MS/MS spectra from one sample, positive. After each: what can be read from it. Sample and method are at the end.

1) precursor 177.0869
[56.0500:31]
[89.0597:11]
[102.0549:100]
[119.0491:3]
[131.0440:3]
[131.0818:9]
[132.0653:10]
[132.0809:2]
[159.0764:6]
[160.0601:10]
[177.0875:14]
[M+H]+ of C6H12N2O4, probably Ethylenediaminediacetic acid, O=C(O)CNCCNCC(=O)O. Likely class: Carboxylic acids and derivatives. Observed at 53 s.
Fragment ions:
56.0500 C3H6N+
89.0597 C4H9O2+ (loss of C2H4N2O2)
102.0549 C4H8NO2+ (loss of C2H5NO2)
131.0818 C5H11N2O2+ (loss of CH2O2)
132.0653 C5H10NO3+ (loss of CH3NO)
159.0764 C6H11N2O3+ (loss of H2O)
160.0601 C6H10NO4+ (loss of NH3)
177.0875 precursor
Structure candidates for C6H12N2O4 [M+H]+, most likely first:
Ethylenediaminediacetic acid, O=C(O)CNCCNCC(=O)O, p=71%
2-[2-aminoethyl(carboxymethyl)amino]acetic acid, NCCN(CC(=O)O)CC(=O)O, p=11%
not listed, p=18%

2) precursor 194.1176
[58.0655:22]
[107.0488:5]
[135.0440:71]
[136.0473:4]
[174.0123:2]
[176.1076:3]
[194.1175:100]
Tentatively (4-carboxyphenyl)methyl-trimethylazanium, C[N+](C)(C)Cc1ccc(C(=O)O)cc1 or a related isomer (C11H16NO2, [M]+). Observed at 67 s.
Fragment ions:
58.0655 C3H8N+
107.0488 C7H7O+ (loss of C4H9NO)
135.0440 C8H7O2+ (loss of C3H9N)
194.1175 precursor
Structure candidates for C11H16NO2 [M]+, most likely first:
(4-carboxyphenyl)methyl-trimethylazanium, C[N+](C)(C)Cc1ccc(C(=O)O)cc1, p=39%
(3-carboxyphenyl)methyl-trimethylazanium, C[N+](C)(C)Cc1cccc(C(=O)O)c1, p=6%
not listed, p=55%

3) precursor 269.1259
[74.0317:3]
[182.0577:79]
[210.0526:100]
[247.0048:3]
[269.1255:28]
[M+Na]+ of C14H18N2O2; best candidate, uncertain: Hypaphorine, C[N+](C)(C)C(Cc1c[nH]c2ccccc12)C(=O)O. A better scan would help confirm this. Observed at 74 s.
Fragment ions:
182.0577 C10H9NNaO+ (loss of C4H9NO)
210.0526 C11H9NNaO2+ (loss of C3H9N)
269.1255 precursor
Structure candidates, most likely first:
Hypaphorine, C[N+](C)(C)C(Cc1c[nH]c2ccccc12)C(=O)O as [M+Na]+, p=57%
3-(1H-indol-3-yl)-2-(propylamino)propanoic acid, CCCNC(Cc1c[nH]c2ccccc12)C(=O)O as [M+Na]+, p=21%
3-(1H-indol-3-yl)-2-(propan-2-ylamino)propanoic acid, CC(C)NC(Cc1c[nH]c2ccccc12)C(=O)O as [M+Na]+, p=3%
not listed, p=19%

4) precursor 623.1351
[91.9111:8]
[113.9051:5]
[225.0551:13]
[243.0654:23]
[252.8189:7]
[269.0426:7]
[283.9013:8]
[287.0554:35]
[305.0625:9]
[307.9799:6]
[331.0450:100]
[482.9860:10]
Candidate ion formulas, none certain: C29H28NaO14+ 0.16. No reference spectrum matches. Observed at 54 s.

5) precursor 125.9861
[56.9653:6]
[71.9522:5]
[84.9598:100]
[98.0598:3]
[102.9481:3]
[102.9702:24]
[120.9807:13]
Probably not a sample metabolite as such: calcium adduct ion, CaC3H4NO2+. Observed at 49 s.

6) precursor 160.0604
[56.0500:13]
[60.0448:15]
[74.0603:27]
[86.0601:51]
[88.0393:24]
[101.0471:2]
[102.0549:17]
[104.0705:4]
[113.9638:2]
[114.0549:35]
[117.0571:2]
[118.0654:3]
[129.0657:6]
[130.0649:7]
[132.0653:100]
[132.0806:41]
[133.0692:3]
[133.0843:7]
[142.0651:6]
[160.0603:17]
The ion is C6H10NO4+. Likely class: Carboxylic acids and derivatives. Observed at 53 s.
Fragment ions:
56.0500 C3H6N+
60.0448 C2H6NO+
74.0603 C3H8NO+ (loss of C3H2O3)
86.0601 C4H8NO+ (loss of C2H2O3)
88.0393 C3H6NO2+ (loss of C3H4O2)
102.0549 C4H8NO2+ (loss of C2H2O2)
114.0549 C5H8NO2+ (loss of CH2O2)
132.0653 C5H10NO3+ (loss of CO)
160.0603 precursor
Structure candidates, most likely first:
N-(2-hydroxyethyl)iminodiacetic acid, O=C(O)CN(CCO)CC(=O)O as [M+H-H2O]+, p=24%
2-(2-oxomorpholin-4-yl)acetic acid, O=C(O)CN1CCOC(=O)C1 as [M+H]+, p=14%
4-(2-hydroxyethyl)morpholine-2,5-dione, O=C1CN(CCO)C(=O)CO1 as [M+H]+, p=3%
O=C1CN(CCO)CC(=O)O1 as [M+H]+ (in silico), p=3%
not listed, p=56%

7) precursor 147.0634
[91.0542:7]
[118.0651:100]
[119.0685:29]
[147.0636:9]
No confident formula. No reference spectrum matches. Observed at 56 s.

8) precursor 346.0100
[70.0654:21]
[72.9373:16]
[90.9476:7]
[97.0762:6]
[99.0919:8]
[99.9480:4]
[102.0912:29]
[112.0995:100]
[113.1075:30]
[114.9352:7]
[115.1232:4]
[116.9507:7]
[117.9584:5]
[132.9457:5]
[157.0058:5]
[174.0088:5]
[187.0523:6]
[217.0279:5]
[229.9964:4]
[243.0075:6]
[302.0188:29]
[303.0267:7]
Probably not a sample metabolite as such: iron adduct ion, FeC10H14N2O8+. Observed at 64 s.

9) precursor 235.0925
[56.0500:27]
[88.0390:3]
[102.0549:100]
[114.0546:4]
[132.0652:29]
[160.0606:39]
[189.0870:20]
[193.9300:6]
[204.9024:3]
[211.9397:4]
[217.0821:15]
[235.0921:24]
[M+H]+ of C8H14N2O6, probably Ethylenediaminetriacetic acid, O=C(O)CNCCN(CC(=O)O)CC(=O)O. Likely class: Carboxylic acids and derivatives. Observed at 76 s.
Fragment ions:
56.0500 C3H6N+
102.0549 C4H8NO2+
114.0546 C5H8NO2+
132.0652 C5H10NO3+
160.0606 C6H10NO4+ (loss of C2H5NO2)
189.0870 C7H13N2O4+ (loss of CH2O2)
217.0821 C8H13N2O5+ (loss of H2O)
235.0921 precursor
Structure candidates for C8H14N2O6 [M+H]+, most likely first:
Ethylenediaminetriacetic acid, O=C(O)CNCCN(CC(=O)O)CC(=O)O, p=71%
not listed, p=29%

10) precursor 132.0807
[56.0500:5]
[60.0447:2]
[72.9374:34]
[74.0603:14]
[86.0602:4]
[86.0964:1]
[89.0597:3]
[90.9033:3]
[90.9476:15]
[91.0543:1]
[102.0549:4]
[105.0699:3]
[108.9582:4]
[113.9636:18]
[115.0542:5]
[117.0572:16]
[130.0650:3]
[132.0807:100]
The ion is C9H10N+. Observed at 55 s.

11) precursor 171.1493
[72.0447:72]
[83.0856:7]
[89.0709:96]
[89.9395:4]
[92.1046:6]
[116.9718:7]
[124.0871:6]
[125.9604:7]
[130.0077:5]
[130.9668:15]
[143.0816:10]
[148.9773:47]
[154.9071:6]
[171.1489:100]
[M+H]+ of C9H18N2O; best candidate, uncertain: 3-Cyclohexyl-1,1-dimethylurea, CN(C)C(=O)NC1CCCCC1. Observed at 47 s.
Fragment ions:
72.0447 C3H6NO+ (loss of C6H13N)
83.0856 C6H11+ (loss of C3H8N2O)
89.0709 C3H9N2O+ (loss of C6H10)
171.1489 precursor
Structure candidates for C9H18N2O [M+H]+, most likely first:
3-Cyclohexyl-1,1-dimethylurea, CN(C)C(=O)NC1CCCCC1, p=57%
not listed, p=43%

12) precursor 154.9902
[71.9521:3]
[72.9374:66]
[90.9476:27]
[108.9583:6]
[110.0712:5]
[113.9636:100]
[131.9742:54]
Likely inorganic or metal-containing ion. Observed at 53 s.

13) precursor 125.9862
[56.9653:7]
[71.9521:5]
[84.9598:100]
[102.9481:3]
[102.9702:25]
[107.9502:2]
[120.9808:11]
Probably not a sample metabolite as such: calcium adduct ion, CaC3H4NO2+. Observed at 79 s.

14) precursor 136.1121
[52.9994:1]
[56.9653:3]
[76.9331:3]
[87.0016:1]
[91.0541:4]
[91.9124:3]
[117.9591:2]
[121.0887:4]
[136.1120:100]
The ion is C9H14N+. Observed at 57 s.

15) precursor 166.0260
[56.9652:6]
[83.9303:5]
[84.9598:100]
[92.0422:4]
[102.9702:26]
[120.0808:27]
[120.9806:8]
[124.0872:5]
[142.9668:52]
Likely inorganic or metal-containing ion. Observed at 56 s.

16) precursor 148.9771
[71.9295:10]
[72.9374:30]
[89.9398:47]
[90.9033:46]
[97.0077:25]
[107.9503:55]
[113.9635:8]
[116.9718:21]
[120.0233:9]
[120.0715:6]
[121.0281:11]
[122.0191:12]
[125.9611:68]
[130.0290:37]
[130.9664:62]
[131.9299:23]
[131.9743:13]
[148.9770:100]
Likely inorganic or metal-containing ion. Observed at 70 s.

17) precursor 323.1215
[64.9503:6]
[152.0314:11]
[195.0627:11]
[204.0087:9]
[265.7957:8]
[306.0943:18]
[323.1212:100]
Tentative composition C13H20N2NaO6+. Observed at 57 s.
Fragment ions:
152.0314 C5H7NNaO3+
195.0627 C8H12NaO4+
306.0943 C13H17NNaO6+ (loss of NH3)
323.1212 precursor

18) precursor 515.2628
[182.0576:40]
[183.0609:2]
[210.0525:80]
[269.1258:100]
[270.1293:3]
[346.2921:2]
Tentative composition C28H36N4NaO4+. Observed at 76 s.
Fragment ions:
182.0576 C10H9NNaO+
210.0525 C11H9NNaO2+
269.1258 C14H18N2NaO2+

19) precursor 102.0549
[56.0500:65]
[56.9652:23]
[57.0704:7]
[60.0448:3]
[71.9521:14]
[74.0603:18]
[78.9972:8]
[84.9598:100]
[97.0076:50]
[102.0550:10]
Ion C4H8NO2+, likely [M+H]+ of C4H7NO2; structure open. Some main peaks are unassigned, so the spectrum may be mixed. Observed at 58 s.

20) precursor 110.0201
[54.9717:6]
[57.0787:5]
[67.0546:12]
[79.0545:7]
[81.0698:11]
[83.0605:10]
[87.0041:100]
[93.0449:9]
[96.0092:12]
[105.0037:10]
Probably not a sample metabolite as such: magnesium adduct ion, MgC2H4N3O+. A better scan would help confirm this. Observed at 65 s.

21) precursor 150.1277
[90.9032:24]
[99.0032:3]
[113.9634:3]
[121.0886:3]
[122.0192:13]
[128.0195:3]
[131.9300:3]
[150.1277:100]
The ion is C10H16N+. Observed at 60 s.

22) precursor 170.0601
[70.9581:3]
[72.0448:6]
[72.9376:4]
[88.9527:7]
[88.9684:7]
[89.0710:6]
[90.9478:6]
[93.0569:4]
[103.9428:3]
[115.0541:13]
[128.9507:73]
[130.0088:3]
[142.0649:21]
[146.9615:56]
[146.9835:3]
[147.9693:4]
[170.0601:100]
The ion is C11H8NO+. Observed at 82 s.

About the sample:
Sample origin: Homo sapiens
Acquired on: Q Exactive
Study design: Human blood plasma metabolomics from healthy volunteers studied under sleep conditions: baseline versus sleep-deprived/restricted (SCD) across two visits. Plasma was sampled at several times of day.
Sample: clinical group: healthy baseline; material: blood plasma; extract: methanol-water (4:1); time: Visit1; sampling clock time: 8:05; method: C18 positive mode Q Exactive
Project: ONR Primary - Human-Plasma
MassIVE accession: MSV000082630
